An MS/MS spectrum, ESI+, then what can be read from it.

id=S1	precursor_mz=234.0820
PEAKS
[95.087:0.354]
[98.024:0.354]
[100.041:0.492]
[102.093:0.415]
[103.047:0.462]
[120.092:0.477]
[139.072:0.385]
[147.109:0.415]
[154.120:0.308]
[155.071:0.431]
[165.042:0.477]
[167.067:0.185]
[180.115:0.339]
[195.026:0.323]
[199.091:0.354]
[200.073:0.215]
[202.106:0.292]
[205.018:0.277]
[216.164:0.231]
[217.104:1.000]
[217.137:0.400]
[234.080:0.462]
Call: Fragments with one fitting formula: 102.093 C5H12NO+, 100.041 C4H6NO2+, 95.087 C7H11+. No confident formula. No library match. tR 2.1 min.

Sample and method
Species named by the depositors: Homo sapiens
Instrument: maXis
Study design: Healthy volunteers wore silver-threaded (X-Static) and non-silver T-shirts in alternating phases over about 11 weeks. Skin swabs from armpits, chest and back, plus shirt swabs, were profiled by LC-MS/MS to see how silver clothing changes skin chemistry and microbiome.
This injection: material: shirt swab; time: Week 11; method: reverse phase C18, positive ESI, Maxis Impact II
Data set: Lululemon clothes study
Tags: clothes, beauty
Accession: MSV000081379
